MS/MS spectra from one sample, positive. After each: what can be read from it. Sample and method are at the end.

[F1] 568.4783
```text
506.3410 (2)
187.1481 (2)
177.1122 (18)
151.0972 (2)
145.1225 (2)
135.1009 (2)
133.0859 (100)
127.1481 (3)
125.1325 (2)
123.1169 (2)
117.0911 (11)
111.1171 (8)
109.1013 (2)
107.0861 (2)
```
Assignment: Low-mass fragments fit 133.0859 C6H13O3+, 117.0911 C6H13O2+, 111.1171 C8H15+. Often a marker: 133.0859 (polyethylene glycol unit); isomers are possible. No confident formula. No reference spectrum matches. Observed at 7.2 min.

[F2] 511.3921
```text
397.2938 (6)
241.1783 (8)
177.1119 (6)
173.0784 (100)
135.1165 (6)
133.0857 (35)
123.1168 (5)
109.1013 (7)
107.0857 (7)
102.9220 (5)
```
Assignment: Tentative composition C30H53O6+. The selected precursor is its M+2 isotope peak. Observed at 7.2 min.

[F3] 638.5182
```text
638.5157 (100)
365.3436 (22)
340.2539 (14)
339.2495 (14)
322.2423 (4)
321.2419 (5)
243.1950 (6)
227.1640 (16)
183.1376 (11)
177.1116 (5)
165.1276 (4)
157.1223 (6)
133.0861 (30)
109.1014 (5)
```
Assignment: Low-mass fragments fit 165.1276 C11H17O+, 157.1223 C9H17O2+, 133.0861 C6H13O3+, 109.1014 C8H13+. Often a marker: 133.0861 (polyethylene glycol unit); isomers are possible. No confident formula. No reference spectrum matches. Observed at 7.2 min.

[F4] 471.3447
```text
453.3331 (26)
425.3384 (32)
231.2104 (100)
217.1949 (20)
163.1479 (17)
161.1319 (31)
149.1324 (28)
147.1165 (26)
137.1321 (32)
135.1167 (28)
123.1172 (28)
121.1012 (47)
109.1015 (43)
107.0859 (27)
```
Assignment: Low-mass fragments fit 163.1479 C12H19+, 161.1319 C12H17+, 149.1324 C11H17+, 147.1165 C11H15+, 137.1321 C10H17+, 135.1167 C10H15+, 123.1172 C9H15+, 121.1012 C9H13+, 109.1015 C8H13+, 107.0859 C8H11+. No confident formula. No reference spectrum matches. Observed at 7.2 min.

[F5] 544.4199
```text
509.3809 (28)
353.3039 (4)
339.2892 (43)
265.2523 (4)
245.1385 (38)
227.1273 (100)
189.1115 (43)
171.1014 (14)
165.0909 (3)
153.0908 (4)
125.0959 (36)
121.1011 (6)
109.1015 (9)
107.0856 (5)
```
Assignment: Low-mass fragments fit 121.1011 C9H13+, 109.1015 C8H13+, 107.0856 C8H11+. No confident formula. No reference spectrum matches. Observed at 7.2 min.

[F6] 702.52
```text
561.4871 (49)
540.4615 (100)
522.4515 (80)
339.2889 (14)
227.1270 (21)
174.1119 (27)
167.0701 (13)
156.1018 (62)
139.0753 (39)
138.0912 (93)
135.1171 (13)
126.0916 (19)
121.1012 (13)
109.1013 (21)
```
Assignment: Low-mass fragments fit 135.1171 C10H15+, 126.0916 C7H12NO+, 121.1012 C9H13+, 109.1013 C8H13+. No confident formula. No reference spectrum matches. Observed at 7.2 min.

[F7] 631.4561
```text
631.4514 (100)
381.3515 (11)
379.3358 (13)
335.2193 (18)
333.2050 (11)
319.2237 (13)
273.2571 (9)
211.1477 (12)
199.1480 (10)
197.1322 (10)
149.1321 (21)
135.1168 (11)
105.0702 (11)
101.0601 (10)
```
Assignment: Low-mass fragments fit 149.1321 C11H17+, 135.1168 C10H15+, 105.0702 C8H9+, 101.0601 C5H9O2+. No confident formula. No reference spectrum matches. Observed at 7.2 min.

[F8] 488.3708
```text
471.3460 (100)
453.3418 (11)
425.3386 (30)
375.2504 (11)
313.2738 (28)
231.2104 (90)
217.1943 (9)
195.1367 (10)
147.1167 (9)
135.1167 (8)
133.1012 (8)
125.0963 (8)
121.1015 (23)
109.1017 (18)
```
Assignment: Low-mass fragments fit 147.1167 C11H15+, 135.1167 C10H15+, 133.1012 C10H13+, 125.0963 C8H13O+, 121.1015 C9H13+, 109.1017 C8H13+. No confident formula. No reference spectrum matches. Observed at 7.2 min.

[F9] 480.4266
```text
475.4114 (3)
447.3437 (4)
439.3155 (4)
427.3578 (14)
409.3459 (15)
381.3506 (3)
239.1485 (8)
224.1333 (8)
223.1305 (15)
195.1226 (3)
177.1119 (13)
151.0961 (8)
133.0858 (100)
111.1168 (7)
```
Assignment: Low-mass fragments fit 111.1168 C8H15+. No confident formula. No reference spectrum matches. Observed at 7.2 min.

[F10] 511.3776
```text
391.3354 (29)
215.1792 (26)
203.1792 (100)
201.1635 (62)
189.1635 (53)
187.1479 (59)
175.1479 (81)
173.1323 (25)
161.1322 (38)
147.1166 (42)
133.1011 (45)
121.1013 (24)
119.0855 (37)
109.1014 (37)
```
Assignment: Low-mass fragments fit 173.1323 C13H17+, 161.1322 C12H17+, 147.1166 C11H15+, 133.1011 C10H13+, 121.1013 C9H13+, 119.0855 C9H11+, 109.1014 C8H13+. No confident formula. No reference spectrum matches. Observed at 7.3 min.

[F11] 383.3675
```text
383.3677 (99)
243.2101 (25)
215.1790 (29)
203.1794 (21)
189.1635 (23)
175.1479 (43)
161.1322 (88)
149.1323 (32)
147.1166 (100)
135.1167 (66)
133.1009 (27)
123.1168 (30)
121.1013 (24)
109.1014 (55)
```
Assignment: Low-mass fragments fit 161.1322 C12H17+, 149.1323 C11H17+, 147.1166 C11H15+, 135.1167 C10H15+, 133.1009 C10H13+, 123.1168 C9H15+, 121.1013 C9H13+, 109.1014 C8H13+. No confident formula. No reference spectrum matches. Observed at 7.3 min.

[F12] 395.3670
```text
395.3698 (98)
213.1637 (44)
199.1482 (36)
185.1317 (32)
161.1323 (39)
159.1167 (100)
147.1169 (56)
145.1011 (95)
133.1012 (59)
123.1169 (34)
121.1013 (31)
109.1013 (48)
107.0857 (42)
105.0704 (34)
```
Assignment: Low-mass fragments fit 161.1323 C12H17+, 159.1167 C12H15+, 147.1169 C11H15+, 145.1011 C11H13+, 133.1012 C10H13+, 123.1169 C9H15+, 121.1013 C9H13+, 109.1013 C8H13+, 107.0857 C8H11+, 105.0704 C8H9+. No confident formula. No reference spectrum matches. Observed at 7.3 min.

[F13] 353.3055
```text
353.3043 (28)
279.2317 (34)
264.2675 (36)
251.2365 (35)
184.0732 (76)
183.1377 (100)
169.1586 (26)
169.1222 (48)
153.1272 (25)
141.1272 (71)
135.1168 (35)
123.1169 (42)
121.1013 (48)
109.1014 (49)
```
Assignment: Low-mass fragments fit 135.1168 C10H15+, 123.1169 C9H15+, 121.1013 C9H13+, 109.1014 C8H13+. No confident formula. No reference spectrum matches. Observed at 7.3 min.

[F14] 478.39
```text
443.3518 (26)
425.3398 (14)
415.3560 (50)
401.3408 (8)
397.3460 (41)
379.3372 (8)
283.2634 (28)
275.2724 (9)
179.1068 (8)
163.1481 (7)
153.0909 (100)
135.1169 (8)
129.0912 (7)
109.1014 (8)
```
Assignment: Low-mass fragments fit 163.1481 C12H19+, 135.1169 C10H15+, 129.0912 C7H13O2+, 109.1014 C8H13+. No confident formula. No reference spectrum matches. Observed at 7.3 min.

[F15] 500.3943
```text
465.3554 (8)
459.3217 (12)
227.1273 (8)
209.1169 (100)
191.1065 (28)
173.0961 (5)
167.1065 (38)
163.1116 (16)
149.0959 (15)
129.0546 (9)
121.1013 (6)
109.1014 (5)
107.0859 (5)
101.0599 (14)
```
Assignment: Low-mass fragments fit 121.1013 C9H13+, 107.0859 C8H11+, 101.0599 C5H9O2+. No confident formula. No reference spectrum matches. Observed at 7.3 min.

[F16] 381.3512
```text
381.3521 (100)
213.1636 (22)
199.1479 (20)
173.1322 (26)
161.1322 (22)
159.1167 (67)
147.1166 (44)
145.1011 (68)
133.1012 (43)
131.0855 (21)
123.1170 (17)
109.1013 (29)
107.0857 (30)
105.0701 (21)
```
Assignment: Low-mass fragments fit 173.1322 C13H17+, 161.1322 C12H17+, 159.1167 C12H15+, 147.1166 C11H15+, 145.1011 C11H13+, 133.1012 C10H13+, 131.0855 C10H11+, 123.1170 C9H15+, 109.1013 C8H13+, 107.0857 C8H11+, 105.0701 C8H9+. No confident formula. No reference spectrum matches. Observed at 7.4 min.

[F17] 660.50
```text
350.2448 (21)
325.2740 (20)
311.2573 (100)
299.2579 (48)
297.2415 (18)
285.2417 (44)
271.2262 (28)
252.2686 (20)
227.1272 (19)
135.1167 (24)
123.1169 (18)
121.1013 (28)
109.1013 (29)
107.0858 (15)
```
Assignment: Low-mass fragments fit 135.1167 C10H15+, 123.1169 C9H15+, 121.1013 C9H13+, 109.1013 C8H13+, 107.0858 C8H11+. No confident formula. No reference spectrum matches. Observed at 7.4 min.

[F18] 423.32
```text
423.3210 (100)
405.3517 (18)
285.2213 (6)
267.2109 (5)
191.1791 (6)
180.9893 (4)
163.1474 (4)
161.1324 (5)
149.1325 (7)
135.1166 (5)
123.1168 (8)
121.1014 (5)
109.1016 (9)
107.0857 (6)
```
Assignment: Low-mass fragments fit 163.1474 C12H19+, 161.1324 C12H17+, 149.1325 C11H17+, 135.1166 C10H15+, 123.1168 C9H15+, 121.1014 C9H13+, 109.1016 C8H13+, 107.0857 C8H11+. No confident formula. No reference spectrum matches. Observed at 7.4 min.

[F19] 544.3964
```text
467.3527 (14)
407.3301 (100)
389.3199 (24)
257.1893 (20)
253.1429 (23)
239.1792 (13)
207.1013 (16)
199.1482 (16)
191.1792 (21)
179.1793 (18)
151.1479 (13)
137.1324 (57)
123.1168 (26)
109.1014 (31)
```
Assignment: Low-mass fragments fit 151.1479 C11H19+, 137.1324 C10H17+, 123.1168 C9H15+, 109.1014 C8H13+. No confident formula. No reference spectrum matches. Observed at 7.4 min.

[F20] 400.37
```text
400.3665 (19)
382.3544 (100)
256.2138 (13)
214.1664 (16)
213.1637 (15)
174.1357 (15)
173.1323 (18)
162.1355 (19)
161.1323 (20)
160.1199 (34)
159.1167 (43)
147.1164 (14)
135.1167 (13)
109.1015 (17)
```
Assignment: Low-mass fragments fit 173.1323 C13H17+, 161.1323 C12H17+, 159.1167 C12H15+, 147.1164 C11H15+, 135.1167 C10H15+, 109.1015 C8H13+. No confident formula. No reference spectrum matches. Observed at 7.4 min.

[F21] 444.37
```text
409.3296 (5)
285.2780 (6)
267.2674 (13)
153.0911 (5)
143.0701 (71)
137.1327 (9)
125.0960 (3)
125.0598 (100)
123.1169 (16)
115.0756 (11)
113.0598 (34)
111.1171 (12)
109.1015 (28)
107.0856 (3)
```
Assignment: Low-mass fragments fit 137.1327 C10H17+, 125.0598 C7H9O2+, 123.1169 C9H15+, 115.0756 C6H11O2+, 113.0598 C6H9O2+, 111.1171 C8H15+, 109.1015 C8H13+. No confident formula. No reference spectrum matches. Observed at 7.4 min.

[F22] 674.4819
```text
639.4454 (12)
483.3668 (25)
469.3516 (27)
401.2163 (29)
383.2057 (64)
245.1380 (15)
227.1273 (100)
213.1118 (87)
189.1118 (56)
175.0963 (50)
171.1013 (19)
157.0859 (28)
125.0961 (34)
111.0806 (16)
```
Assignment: Low-mass fragments fit 125.0961 C8H13O+, 111.0806 C7H11O+. No confident formula. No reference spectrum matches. Observed at 7.4 min.

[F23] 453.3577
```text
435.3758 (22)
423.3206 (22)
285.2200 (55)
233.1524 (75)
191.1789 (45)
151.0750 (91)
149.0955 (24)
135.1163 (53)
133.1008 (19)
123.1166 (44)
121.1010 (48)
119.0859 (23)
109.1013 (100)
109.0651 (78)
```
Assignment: Low-mass fragments fit 135.1163 C10H15+, 133.1008 C10H13+, 123.1166 C9H15+, 121.1010 C9H13+, 119.0859 C9H11+, 109.1013 C8H13+, 109.0651 C7H9O+. No confident formula. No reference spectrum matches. Observed at 7.4 min.

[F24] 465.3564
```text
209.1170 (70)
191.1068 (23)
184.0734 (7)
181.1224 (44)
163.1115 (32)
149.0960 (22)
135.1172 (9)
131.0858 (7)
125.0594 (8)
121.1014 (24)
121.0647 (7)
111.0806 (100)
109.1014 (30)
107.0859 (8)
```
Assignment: Low-mass fragments fit 135.1172 C10H15+, 131.0858 C10H11+, 121.1014 C9H13+, 111.0806 C7H11O+, 109.1014 C8H13+, 107.0859 C8H11+. No confident formula. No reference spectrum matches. Observed at 7.4 min.

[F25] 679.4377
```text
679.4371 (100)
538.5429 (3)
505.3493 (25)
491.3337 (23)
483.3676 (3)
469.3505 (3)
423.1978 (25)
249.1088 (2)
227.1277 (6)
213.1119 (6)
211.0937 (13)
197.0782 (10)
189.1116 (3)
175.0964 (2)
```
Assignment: No confident formula. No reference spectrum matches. Observed at 7.4 min.

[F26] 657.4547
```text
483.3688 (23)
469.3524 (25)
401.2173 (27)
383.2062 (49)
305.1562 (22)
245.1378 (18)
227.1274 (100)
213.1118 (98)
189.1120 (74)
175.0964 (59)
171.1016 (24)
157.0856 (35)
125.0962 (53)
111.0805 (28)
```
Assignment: Low-mass fragments fit 125.0962 C8H13O+, 111.0805 C7H11O+. No confident formula. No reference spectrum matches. Observed at 7.4 min.

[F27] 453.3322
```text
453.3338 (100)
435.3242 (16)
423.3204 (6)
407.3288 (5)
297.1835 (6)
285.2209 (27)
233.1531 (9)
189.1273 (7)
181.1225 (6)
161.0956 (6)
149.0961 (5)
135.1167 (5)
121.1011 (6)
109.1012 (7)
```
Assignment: Low-mass fragments fit 149.0961 C10H13O+, 135.1167 C10H15+, 121.1011 C9H13+, 109.1012 C8H13+. No confident formula. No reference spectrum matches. Observed at 7.5 min.

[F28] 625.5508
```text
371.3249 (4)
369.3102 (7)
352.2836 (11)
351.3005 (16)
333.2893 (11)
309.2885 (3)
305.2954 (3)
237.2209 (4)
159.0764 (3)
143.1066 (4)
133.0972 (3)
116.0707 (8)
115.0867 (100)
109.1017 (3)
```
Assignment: Low-mass fragments fit 116.0707 C5H10NO2+, 115.0867 C5H11N2O+. No confident formula. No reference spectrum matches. Observed at 7.5 min.

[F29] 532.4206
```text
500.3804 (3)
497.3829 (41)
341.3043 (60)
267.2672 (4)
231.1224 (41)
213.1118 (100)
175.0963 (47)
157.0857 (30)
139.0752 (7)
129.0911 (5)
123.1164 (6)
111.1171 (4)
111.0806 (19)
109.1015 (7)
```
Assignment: Low-mass fragments fit 129.0911 C7H13O2+, 123.1164 C9H15+, 111.0806 C7H11O+, 109.1015 C8H13+. No confident formula. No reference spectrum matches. Observed at 7.5 min.

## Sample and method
Organisms in the study include: Homo sapiens, Felis catus
MS platform: qExactive
Sample: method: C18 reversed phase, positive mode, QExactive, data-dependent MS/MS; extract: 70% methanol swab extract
Study: Fermentation Festival Samples GNPS
Keywords: Fermentation
Accession: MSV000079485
